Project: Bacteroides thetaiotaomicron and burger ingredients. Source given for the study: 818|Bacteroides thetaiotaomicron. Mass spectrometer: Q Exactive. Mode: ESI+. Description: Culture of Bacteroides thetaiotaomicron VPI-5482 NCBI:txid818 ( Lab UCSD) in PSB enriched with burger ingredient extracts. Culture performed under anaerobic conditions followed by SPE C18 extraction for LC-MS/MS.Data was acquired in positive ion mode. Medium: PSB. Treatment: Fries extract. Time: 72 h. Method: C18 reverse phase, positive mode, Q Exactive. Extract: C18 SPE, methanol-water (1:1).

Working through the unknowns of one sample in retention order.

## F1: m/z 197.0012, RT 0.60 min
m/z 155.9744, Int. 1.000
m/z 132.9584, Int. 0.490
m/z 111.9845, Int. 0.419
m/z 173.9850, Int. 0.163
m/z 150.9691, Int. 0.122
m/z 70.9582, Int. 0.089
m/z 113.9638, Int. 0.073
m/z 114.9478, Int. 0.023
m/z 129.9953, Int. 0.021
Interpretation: Reads as inorganic or metal-containing ion.

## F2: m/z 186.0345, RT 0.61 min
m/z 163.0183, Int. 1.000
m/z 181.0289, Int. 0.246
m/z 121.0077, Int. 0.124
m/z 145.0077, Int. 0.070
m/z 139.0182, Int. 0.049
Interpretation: Reads as metal adduct ion.

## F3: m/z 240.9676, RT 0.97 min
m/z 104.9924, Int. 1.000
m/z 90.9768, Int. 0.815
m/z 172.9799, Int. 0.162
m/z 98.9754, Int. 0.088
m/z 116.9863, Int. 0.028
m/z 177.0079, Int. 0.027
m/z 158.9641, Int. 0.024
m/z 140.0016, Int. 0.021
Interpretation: Probably not a sample metabolite as such: salt cluster ion, C4H5O6Na4+.

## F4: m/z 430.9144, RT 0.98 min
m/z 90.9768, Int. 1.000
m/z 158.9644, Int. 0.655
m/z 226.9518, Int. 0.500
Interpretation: Probably not a sample metabolite as such: salt cluster ion, C6H6O12Na7+.

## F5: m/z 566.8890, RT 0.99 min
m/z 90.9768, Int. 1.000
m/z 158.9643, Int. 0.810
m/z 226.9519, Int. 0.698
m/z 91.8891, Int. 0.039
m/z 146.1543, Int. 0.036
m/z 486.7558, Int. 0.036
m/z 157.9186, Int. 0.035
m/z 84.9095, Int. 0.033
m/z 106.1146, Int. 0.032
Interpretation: Reads as inorganic or metal-containing ion.

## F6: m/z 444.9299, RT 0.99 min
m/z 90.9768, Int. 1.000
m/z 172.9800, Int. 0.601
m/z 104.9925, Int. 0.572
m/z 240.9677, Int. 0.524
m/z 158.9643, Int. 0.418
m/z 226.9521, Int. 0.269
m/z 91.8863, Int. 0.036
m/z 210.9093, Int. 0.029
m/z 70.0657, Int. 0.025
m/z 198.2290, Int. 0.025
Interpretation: Reads as inorganic or metal-containing ion.

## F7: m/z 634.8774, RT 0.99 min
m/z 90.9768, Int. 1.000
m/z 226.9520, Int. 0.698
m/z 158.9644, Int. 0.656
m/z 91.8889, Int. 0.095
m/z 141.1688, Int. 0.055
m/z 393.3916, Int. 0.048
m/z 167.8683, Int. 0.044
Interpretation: Reads as inorganic or metal-containing ion.

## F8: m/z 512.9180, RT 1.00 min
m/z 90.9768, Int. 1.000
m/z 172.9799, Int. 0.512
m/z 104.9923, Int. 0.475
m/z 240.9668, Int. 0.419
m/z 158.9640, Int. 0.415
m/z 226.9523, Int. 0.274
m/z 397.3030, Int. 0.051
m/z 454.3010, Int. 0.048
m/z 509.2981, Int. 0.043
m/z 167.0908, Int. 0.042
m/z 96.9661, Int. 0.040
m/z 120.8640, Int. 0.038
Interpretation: Reads as inorganic or metal-containing ion.

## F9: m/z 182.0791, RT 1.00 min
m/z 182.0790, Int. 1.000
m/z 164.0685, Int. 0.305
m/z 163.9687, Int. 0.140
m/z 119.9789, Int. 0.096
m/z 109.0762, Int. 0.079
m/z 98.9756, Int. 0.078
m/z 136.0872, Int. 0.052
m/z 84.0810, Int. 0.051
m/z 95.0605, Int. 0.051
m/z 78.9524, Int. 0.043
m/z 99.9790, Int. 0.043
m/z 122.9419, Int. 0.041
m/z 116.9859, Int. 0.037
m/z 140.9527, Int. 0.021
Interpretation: The ion is C7H13NNaO3+. Another ion of the same compound would help confirm this.

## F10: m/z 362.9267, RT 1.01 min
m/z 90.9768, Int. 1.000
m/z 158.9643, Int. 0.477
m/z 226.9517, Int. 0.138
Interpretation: Probably not a sample metabolite as such: salt cluster ion, C5H5O10Na6+.

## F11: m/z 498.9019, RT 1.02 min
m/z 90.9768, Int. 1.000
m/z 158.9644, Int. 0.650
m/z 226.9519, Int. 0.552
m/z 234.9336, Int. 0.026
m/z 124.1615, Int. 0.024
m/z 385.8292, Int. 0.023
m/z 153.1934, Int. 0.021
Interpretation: Probably not a sample metabolite as such: salt cluster ion, C7H3O10F6Na6+.

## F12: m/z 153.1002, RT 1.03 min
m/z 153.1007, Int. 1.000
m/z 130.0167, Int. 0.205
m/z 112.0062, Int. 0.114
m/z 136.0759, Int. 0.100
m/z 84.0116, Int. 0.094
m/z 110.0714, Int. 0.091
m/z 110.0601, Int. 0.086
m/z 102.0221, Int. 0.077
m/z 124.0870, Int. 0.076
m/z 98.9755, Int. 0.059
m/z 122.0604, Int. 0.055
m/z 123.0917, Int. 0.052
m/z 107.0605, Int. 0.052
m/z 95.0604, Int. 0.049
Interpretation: The ion is C6H14N2NaO+. Another ion of the same compound would help confirm this.

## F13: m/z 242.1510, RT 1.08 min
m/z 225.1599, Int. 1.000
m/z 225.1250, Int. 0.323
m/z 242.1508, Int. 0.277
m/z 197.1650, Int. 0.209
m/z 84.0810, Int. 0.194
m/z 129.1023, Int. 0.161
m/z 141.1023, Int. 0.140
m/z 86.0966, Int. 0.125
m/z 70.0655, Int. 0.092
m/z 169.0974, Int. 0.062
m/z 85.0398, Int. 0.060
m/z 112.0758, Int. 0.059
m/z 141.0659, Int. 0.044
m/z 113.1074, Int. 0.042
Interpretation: Likely formula C11H19N3O3 ([M+H]+, ion C11H20N3O3+).

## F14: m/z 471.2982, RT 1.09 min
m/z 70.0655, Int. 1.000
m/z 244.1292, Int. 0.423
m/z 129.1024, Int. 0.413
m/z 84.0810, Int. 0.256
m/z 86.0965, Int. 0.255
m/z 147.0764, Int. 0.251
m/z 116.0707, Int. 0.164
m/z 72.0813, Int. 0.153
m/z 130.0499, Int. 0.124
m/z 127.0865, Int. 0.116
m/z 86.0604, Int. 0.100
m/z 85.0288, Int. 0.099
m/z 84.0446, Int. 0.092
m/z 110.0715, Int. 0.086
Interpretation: Fragments with one fitting formula: 147.0764 C5H11N2O3+, 130.0499 C5H8NO3+, 129.1024 C6H13N2O+, 127.0865 C6H11N2O+, 116.0707 C5H10NO2+, 110.0715 C5H8N3+, 86.0965 C5H12N+, 86.0604 C4H8NO+, 85.0288 C4H5O2+, 84.0810 C5H10N+, 84.0446 C4H6NO+, 72.0813 C4H10N+, 70.0655 C4H8N+.

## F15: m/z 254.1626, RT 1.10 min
m/z 254.1617, Int. 1.000 = precursor
m/z 195.1129, Int. 0.751 = C10H15N2O2+ (loss of CH5N3)
m/z 194.1290, Int. 0.199 = C10H16N3O+ (loss of CH4N2O)
m/z 167.1181, Int. 0.073 = C9H15N2O+ (loss of C2H5N3O)
m/z 237.1345, Int. 0.062 = C11H17N4O2+ (loss of NH3)
m/z 70.0655, Int. 0.057 = C4H8N+
m/z 86.0966, Int. 0.033 = C5H12N+
m/z 84.0810, Int. 0.033 = C5H10N+
m/z 110.0966, Int. 0.031 = C7H12N+
m/z 125.0710, Int. 0.030
m/z 110.0714, Int. 0.029
m/z 98.0602, Int. 0.029
m/z 120.0808, Int. 0.025
m/z 72.0811, Int. 0.023
Interpretation: [M+H]+ of C11H19N5O2; a weak lead is Verpacamide A, NC(N)=NCCCC1NC(=O)C2CCCN2C1=O or something close to it. Likely class: Carboxylic acids and derivatives.
Chance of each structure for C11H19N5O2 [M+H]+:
- Verpacamide A, NC(N)=NCCCC1NC(=O)C2CCCN2C1=O (0.59)
- not listed (0.41)

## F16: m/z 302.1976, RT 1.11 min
m/z 102.0914, Int. 1.000 = C5H12NO+
m/z 302.1967, Int. 0.456 = precursor
m/z 123.1169, Int. 0.230 = C9H15+
m/z 86.0966, Int. 0.141 = C5H12N+
m/z 70.0655, Int. 0.128 = C4H8N+
m/z 132.0657, Int. 0.128 = C5H10NO3+
m/z 84.0810, Int. 0.104 = C5H10N+
m/z 81.0701, Int. 0.084 = C6H9+
m/z 86.0602, Int. 0.072 = C4H8NO+
m/z 143.1180, Int. 0.066
m/z 189.0871, Int. 0.060
m/z 62.0605, Int. 0.051 = C2H8NO+
m/z 72.0811, Int. 0.042 = C4H10N+
m/z 129.1024, Int. 0.039
Interpretation: Likely formula C15H27NO5 ([M+H]+, ion C15H28NO5+). This scan alone may not settle the call.
Chance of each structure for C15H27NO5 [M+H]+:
- CC1(C)CC(OC(=O)CCC(=O)O)CC(C)(C)N1CCO (0.46)
- CC1(C)CC(O)CC(C)(C)N1CCOC(=O)CCC(=O)O (0.03)
- CCON1C(C)(C)CC(OC(=O)CCC(=O)O)CC1(C)C (0.03)
- not listed (0.48)

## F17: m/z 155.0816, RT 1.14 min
m/z 155.0816, Int. 1.000 = precursor
m/z 127.0867, Int. 0.214 = C6H11N2O+ (loss of CO)
m/z 70.0655, Int. 0.192 = C4H8N+ (loss of C3H3NO2)
m/z 82.0654, Int. 0.079 = C5H8N+ (loss of C2H3NO2)
m/z 99.0918, Int. 0.066 = C5H11N2+ (loss of C2O2)
m/z 137.0710, Int. 0.027 = C7H9N2O+ (loss of H2O)
m/z 98.0602, Int. 0.022 = C5H8NO+ (loss of C2H3NO)
m/z 120.0445, Int. 0.020 = C7H6NO+ (loss of H2O + NH3)
m/z 94.0652, Int. 0.014 = C6H8N+ (loss of CH3NO2)
m/z 112.0759, Int. 0.011 = C6H10NO+ (loss of HNCO)
m/z 138.0551, Int. 0.010 = C7H8NO2+ (loss of NH3)
m/z 113.9638, Int. 0.009
m/z 137.1074, Int. 0.007
m/z 137.0795, Int. 0.005
Interpretation: [M+H]+ of C7H10N2O2; probably Cyclo-prolylglycine, O=C1NCC(=O)N2CCCC12 or a near isomer. Likely class: Carboxylic acids and derivatives.
Chance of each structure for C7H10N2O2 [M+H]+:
- Cyclo-prolylglycine, O=C1NCC(=O)N2CCCC12 (0.76)
- not listed (0.24)

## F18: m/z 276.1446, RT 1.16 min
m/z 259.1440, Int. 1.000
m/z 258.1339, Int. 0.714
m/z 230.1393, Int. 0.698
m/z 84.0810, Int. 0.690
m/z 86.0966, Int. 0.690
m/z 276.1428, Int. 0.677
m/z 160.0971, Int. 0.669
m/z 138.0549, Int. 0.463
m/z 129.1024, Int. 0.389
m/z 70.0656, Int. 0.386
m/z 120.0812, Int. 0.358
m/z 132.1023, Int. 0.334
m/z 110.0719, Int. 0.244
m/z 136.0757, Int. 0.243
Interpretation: Mass differences fit H2O to 258.1339, CH2O2 to 230.1393. Fragments with one fitting formula: 160.0971 C7H14NO3+, 132.1023 C6H14NO2+, 129.1024 C6H13N2O+, 86.0966 C5H12N+, 84.0810 C5H10N+, 70.0656 C4H8N+.

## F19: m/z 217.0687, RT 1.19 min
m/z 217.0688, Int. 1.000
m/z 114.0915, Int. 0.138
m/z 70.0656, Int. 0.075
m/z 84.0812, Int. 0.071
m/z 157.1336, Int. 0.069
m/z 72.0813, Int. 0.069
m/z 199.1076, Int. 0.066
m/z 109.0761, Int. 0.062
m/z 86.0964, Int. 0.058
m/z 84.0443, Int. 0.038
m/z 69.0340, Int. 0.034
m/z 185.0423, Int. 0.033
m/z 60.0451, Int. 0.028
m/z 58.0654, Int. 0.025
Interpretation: Mass differences fit CH4O to 185.0423. Fragments with one fitting formula: 109.0761 C6H9N2+, 84.0443 C4H6NO+, 70.0656 C4H8N+, 60.0451 C2H6NO+, 58.0654 C3H8N+.

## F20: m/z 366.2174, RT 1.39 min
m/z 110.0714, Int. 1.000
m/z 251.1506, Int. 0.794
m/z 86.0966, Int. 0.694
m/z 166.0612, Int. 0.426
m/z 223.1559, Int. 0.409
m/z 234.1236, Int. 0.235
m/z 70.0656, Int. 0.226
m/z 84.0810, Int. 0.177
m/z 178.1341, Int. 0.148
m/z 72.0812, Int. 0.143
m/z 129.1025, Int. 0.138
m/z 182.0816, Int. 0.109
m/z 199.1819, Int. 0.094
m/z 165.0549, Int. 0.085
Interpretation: Fragments with one fitting formula: 129.1025 C6H13N2O+, 110.0714 C5H8N3+, 86.0966 C5H12N+, 84.0810 C5H10N+, 72.0812 C4H10N+, 70.0656 C4H8N+. Formula candidates: C14H32N5O4S+ 0.48.

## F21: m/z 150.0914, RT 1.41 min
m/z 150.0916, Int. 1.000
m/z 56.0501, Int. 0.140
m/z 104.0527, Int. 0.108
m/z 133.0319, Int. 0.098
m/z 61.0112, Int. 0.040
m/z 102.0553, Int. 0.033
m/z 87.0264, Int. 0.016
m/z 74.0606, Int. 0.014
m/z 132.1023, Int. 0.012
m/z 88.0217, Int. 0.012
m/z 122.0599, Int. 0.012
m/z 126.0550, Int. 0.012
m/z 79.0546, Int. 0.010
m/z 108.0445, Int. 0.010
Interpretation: Best ion formula, uncertain: C9H12NO+. This spectrum alone may not be enough to confirm it.

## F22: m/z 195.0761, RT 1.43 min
m/z 125.0711, Int. 1.000 = C6H9N2O+ (loss of C3H2O2)
m/z 195.0759, Int. 0.469 = precursor
m/z 153.0659, Int. 0.132 = C7H9N2O2+ (loss of C2H2O)
m/z 89.0599, Int. 0.053
m/z 70.0655, Int. 0.052 = C4H8N+
m/z 177.1017, Int. 0.026
m/z 153.9791, Int. 0.024
Interpretation: [M+H-H2O]+ of C9H12N2O4; a weak lead is O=C(O)CC1NC(=O)C2CCCN2C1=O or something close to it.
Chance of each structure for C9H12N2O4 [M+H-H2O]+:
- O=C(O)CC1NC(=O)C2CCCN2C1=O (0.58)
- not listed (0.42)

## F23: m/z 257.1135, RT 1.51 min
m/z 257.1135, Int. 1.000 = precursor
m/z 240.0868, Int. 0.376 = C11H14NO5+ (loss of NH3)
m/z 125.0711, Int. 0.371 = C6H9N2O+
m/z 108.0445, Int. 0.174 = C6H6NO+
m/z 149.0235, Int. 0.044 = C8H5O3+
m/z 82.0654, Int. 0.039 = C5H8N+
m/z 70.0654, Int. 0.021 = C4H8N+
m/z 80.0499, Int. 0.017 = C5H6N+
m/z 96.0450, Int. 0.016 = C5H6NO+
m/z 97.0286, Int. 0.013
m/z 98.0602, Int. 0.011
m/z 69.0338, Int. 0.011
m/z 191.0826, Int. 0.010
m/z 126.0792, Int. 0.008
Interpretation: Tentatively 1-(beta-Ribofuranosyl)-1,4-dihydronicotinamide, NC(=O)C1=CN(C2OC(CO)C(O)C2O)C=CC1 (C11H16N2O5, [M+H]+).
Chance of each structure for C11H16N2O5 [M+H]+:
- 1-(beta-Ribofuranosyl)-1,4-dihydronicotinamide, NC(=O)C1=CN(C2OC(CO)C(O)C2O)C=CC1 (0.58)
- NC(=O)C1=CN(C2(O)COC(CO)C2O)C=CC1 (0.03)
- not listed (0.39)

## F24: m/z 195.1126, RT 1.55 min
m/z 195.1130, Int. 1.000 = precursor
m/z 177.1026, Int. 0.119 = C10H13N2O+ (loss of H2O)
m/z 125.0711, Int. 0.116 = C6H9N2O+ (loss of C4H6O)
m/z 109.0762, Int. 0.084 = C6H9N2+ (loss of C4H6O2)
m/z 89.0598, Int. 0.075
m/z 87.0442, Int. 0.044 = C4H7O2+
m/z 180.0518, Int. 0.033
m/z 153.9794, Int. 0.020
m/z 70.0655, Int. 0.018 = C4H8N+
m/z 135.0919, Int. 0.017 = C8H11N2+ (loss of C2H4O2)
m/z 153.0660, Int. 0.016 = C7H9N2O2+ (loss of C3H6)
m/z 159.0923, Int. 0.016 = C10H11N2+ (loss of 2 H2O)
m/z 149.1077, Int. 0.015 = C9H13N2+ (loss of CH2O2)
m/z 109.9892, Int. 0.014
Interpretation: Best ion formula, uncertain: C10H15N2O2+.

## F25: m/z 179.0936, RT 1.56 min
m/z 137.0823, Int. 1.000 = C6H9N4+ (loss of C2H2O)
m/z 95.0605, Int. 0.294 = C5H7N2+ (loss of C3H4N2O)
m/z 161.1076, Int. 0.136
m/z 134.0966, Int. 0.110
m/z 179.0930, Int. 0.104 = precursor
m/z 120.0558, Int. 0.071 = C6H6N3+ (loss of C2H5NO)
m/z 69.0451, Int. 0.060 = C3H5N2+
m/z 68.0498, Int. 0.059 = C4H6N+
m/z 110.0715, Int. 0.033
m/z 96.0557, Int. 0.026
Interpretation: Likely formula C8H10N4O ([M+H]+, ion C8H11N4O+).

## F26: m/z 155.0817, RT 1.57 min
m/z 155.0816, Int. 1.000 = precursor
m/z 127.0867, Int. 0.207 = C6H11N2O+ (loss of CO)
m/z 70.0655, Int. 0.180 = C4H8N+ (loss of C3H3NO2)
m/z 82.0653, Int. 0.071 = C5H8N+ (loss of C2H3NO2)
m/z 99.0918, Int. 0.067 = C5H11N2+ (loss of C2O2)
m/z 137.0710, Int. 0.031 = C7H9N2O+ (loss of H2O)
m/z 120.0445, Int. 0.022 = C7H6NO+ (loss of H2O + NH3)
m/z 113.9638, Int. 0.016
m/z 98.0602, Int. 0.013 = C5H8NO+ (loss of C2H3NO)
m/z 94.0652, Int. 0.011 = C6H8N+ (loss of CH3NO2)
m/z 138.0552, Int. 0.010 = C7H8NO2+ (loss of NH3)
m/z 112.0758, Int. 0.009 = C6H10NO+ (loss of HNCO)
m/z 72.9374, Int. 0.006
m/z 85.0399, Int. 0.005
Interpretation: [M+H]+ of C7H10N2O2; probably Cyclo-prolylglycine, O=C1NCC(=O)N2CCCC12 or a near isomer.
Chance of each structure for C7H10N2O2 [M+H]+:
- Cyclo-prolylglycine, O=C1NCC(=O)N2CCCC12 (0.76)
- not listed (0.24)

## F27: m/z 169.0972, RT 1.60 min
m/z 169.0974, Int. 1.000 = precursor
m/z 70.0656, Int. 0.557 = C4H8N+ (loss of C4H5NO2)
m/z 151.0868, Int. 0.446 = C8H11N2O+ (loss of H2O)
m/z 98.0602, Int. 0.115 = C5H8NO+ (loss of C3H5NO)
m/z 133.0762, Int. 0.113 = C8H9N2+ (loss of 2 H2O)
m/z 121.0843, Int. 0.095
m/z 141.1023, Int. 0.065 = C7H13N2O+ (loss of CO)
m/z 123.0915, Int. 0.051 = C7H11N2+ (loss of CH2O2)
m/z 95.0604, Int. 0.048 = C5H7N2+ (loss of C3H6O2)
m/z 152.0708, Int. 0.044 = C8H10NO2+ (loss of NH3)
m/z 121.0762, Int. 0.041 = C7H9N2+ (loss of CH4O2)
m/z 107.0605, Int. 0.041 = C6H7N2+ (loss of C2H6O2)
m/z 111.0918, Int. 0.036 = C6H11N2+ (loss of C2H2O2)
m/z 134.0602, Int. 0.035 = C8H8NO+ (loss of H2O + NH3)
Interpretation: Tentatively Cyclo(-Ala-Pro), CC1N=C(O)C2CCCN2C1=O (C8H12N2O2, [M+H]+).
Chance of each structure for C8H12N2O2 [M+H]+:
- Cyclo(-Ala-Pro), CC1N=C(O)C2CCCN2C1=O (0.54)
- N-ethenyl-N-[2-[ethenyl(formyl)amino]ethyl]formamide, C=CN(C=O)CCN(C=C)C=O (0.03)
- 3-[2-[[(Z)-3-oxoprop-1-enyl]amino]ethylamino]prop-2-enal, O=CC=CNCCNC=CC=O (0.03)
- not listed (0.40)

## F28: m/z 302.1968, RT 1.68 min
m/z 102.0915, Int. 1.000 = C5H12NO+
m/z 302.1967, Int. 0.447 = precursor
m/z 123.1169, Int. 0.206 = C9H15+
m/z 81.0702, Int. 0.089 = C6H9+
m/z 84.0810, Int. 0.056 = C5H10N+
m/z 62.0606, Int. 0.050 = C2H8NO+
m/z 132.0659, Int. 0.033
m/z 128.1068, Int. 0.032
m/z 86.0966, Int. 0.025
Interpretation: Tentatively CC1(C)CC(OC(=O)CCC(=O)O)CC(C)(C)N1CCO (C15H27NO5, [M+H]+).
Chance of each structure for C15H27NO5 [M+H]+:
- CC1(C)CC(OC(=O)CCC(=O)O)CC(C)(C)N1CCO (0.65)
- CC1(C)CC(O)CC(C)(C)N1CCOC(=O)CCC(=O)O (0.05)
- CCON1C(C)(C)CC(OC(=O)CCC(=O)O)CC1(C)C (0.04)
- CC(O)N1C(C)(C)CC(OC(=O)CCC(=O)O)CC1(C)C (0.03)
- not listed (0.23)

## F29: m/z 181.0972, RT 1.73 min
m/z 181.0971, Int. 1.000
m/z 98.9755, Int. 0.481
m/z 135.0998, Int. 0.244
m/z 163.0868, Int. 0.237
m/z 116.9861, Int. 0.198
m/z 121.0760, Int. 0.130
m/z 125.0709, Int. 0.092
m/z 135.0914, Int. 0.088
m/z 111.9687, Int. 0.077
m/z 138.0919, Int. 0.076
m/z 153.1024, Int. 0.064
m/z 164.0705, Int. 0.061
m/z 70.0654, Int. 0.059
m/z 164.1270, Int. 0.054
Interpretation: Best ion formula, uncertain: C9H13N2O2+.
